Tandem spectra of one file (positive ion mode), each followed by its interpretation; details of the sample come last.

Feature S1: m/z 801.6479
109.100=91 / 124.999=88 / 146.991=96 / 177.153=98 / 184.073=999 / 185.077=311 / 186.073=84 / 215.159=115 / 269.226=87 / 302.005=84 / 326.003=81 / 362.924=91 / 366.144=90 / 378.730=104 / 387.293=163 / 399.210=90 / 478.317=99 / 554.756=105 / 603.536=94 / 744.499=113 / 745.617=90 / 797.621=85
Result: Best ion formula, uncertain: C45H90N2O7P+. (p = 0.83). Observed at 522 s.
Annotated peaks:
- 269.226 C20H29+
- 603.536 C39H71O4+
- 745.617 C42H86N2O6P+ (loss of C3H4O)

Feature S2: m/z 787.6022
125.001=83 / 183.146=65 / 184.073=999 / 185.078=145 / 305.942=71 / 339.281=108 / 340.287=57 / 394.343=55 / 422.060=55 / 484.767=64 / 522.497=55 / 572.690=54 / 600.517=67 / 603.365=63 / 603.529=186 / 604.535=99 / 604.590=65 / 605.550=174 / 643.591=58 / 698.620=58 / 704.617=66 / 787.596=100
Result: Best ion formula, uncertain: C44H85NO8P+. What was isolated is the M+1 isotope of that ion. (p = 0.58). Observed at 805 s.

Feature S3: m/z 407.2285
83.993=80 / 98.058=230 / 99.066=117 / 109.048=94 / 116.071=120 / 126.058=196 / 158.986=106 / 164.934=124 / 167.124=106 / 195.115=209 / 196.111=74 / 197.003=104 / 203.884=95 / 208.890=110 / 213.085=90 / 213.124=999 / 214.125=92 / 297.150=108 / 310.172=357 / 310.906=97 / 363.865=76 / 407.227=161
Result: C20H31N4O5+; most likely C20H30N4O5 as [M+H]+. No structure assigned. (p = 0.82). Observed at 138 s.
Possible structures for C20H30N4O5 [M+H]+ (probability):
- O=C(O)C1CCCN1C(=O)C1CCCN1C(=O)C1CCCN1C(=O)C1CCCN1 (in silico) 0.11
- other 0.89
Annotated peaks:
- 116.071 C5H10NO2+
- 196.111 C14H14N+
- 213.085 C9H13N2O4+
- 213.124 C10H17N2O3+
- 407.227 C20H31N4O5+ precursor

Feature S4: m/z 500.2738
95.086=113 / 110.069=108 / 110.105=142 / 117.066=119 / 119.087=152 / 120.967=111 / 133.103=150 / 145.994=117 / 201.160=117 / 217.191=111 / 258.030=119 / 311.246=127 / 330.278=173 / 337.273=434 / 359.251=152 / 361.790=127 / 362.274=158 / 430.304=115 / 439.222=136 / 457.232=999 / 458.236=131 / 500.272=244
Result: By mass alone: 117.066 C4H9N2O2+, 95.086 C7H11+. Observed at 389 s.

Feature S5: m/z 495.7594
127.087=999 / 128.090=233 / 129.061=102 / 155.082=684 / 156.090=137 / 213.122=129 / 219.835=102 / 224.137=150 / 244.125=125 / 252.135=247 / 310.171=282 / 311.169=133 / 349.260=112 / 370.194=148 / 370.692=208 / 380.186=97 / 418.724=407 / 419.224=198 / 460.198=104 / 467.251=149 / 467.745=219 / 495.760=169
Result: By mass alone: 127.087 C6H11N2O+. Observed at 153 s.

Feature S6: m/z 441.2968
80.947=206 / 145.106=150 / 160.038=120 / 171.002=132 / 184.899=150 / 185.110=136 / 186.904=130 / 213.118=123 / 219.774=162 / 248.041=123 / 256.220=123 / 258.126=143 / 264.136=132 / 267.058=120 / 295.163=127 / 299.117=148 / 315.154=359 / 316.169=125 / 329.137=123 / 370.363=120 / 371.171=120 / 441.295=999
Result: Best ion formula, uncertain: C26H42NaO4+. Some main peaks are unassigned, so the spectrum may be mixed. Observed at 613 s.

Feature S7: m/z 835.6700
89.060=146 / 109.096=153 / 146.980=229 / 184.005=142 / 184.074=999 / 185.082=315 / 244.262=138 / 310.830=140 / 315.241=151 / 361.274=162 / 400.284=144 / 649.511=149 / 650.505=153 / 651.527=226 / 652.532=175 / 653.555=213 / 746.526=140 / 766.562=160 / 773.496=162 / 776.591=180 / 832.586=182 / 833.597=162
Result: A weak lead: SM 44:4;O3, C49H93N2O7P, [M+H-H2O]+. Observed at 558 s.

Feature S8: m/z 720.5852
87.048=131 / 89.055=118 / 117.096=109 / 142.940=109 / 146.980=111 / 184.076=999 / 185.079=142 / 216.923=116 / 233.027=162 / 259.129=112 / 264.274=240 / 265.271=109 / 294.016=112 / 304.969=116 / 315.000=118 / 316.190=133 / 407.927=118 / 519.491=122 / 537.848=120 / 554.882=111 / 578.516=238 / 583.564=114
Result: Best ion formula, uncertain: C40H83NO7P+. A better scan would help confirm this. Observed at 639 s.

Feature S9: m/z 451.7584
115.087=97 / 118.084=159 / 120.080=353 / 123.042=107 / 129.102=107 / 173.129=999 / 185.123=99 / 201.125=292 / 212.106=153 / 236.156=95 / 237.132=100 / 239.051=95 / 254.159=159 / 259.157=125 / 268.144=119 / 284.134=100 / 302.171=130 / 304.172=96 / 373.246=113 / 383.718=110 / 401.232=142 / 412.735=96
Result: By mass alone: 120.080 C8H10N+, 115.087 C5H11N2O+. Observed at 225 s.

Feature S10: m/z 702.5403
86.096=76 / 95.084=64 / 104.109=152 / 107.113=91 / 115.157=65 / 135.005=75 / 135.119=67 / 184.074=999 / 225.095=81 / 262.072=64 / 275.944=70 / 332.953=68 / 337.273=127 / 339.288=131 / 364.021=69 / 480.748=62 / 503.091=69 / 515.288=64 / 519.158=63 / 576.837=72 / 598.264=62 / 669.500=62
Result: Best ion formula, uncertain: C39H77NO7P+. (p = 0.81). Observed at 447 s.
Annotated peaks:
- 86.096 C5H12N+
- 337.273 C21H37O3+
- 339.288 C21H39O3+

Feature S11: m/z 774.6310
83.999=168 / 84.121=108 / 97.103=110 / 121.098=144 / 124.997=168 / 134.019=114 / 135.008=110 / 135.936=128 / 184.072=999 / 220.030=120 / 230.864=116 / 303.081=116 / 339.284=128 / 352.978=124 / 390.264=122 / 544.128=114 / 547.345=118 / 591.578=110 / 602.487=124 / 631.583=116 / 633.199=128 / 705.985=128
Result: Best ion formula, uncertain: C44H89NO7P+. A better scan would help confirm this. Observed at 445 s.

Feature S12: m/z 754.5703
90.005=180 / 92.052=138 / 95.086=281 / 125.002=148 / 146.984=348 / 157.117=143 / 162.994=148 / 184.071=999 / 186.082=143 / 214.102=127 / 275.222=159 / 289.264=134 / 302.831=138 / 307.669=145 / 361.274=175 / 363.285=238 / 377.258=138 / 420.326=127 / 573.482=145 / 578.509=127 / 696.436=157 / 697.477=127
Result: Best ion formula, uncertain: C43H81NO7P+. The call may need more than this one scan. Observed at 478 s.

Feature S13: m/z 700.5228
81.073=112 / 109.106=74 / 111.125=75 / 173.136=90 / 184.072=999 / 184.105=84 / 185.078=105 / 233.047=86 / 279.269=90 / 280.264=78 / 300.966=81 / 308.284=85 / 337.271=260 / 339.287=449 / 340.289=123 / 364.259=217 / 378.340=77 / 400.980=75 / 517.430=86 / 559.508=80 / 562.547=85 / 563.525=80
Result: Best ion formula, uncertain: C39H75NO7P+. A better scan would help confirm this. (p = 0.64). Observed at 500 s.
Annotated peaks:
- 279.269 C19H35O+
- 280.264 C18H34NO+
- 337.271 C21H37O3+
- 339.287 C21H39O3+
- 364.259 C18H39NO4P+
- 559.508 C37H67O3+

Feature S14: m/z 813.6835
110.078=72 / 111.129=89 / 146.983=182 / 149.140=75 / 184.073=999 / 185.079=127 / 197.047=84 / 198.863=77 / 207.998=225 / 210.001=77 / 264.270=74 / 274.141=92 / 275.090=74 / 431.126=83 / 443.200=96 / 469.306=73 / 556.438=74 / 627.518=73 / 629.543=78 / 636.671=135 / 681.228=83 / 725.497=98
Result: C47H94N2O6P+; most likely C47H93N2O6P as [M+H]+. No structure assigned. Class: Sphingolipids. (p = 0.75). Observed at 435 s.
Annotated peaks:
- 264.270 C18H34N+
- 274.141 C9H25NO6P+
- 627.518 C36H72N2O4P+

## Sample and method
Organism or sample type: Homo sapiens
Mass spectrometer: maXis
Preparation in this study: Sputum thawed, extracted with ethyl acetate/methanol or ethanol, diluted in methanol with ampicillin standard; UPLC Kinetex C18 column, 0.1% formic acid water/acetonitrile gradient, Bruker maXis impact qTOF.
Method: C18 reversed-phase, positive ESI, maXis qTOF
Material: sputum
Data set: Cross Sectional CF Sputum Samples
Tags: cystic fibrosis, sputum
Accession: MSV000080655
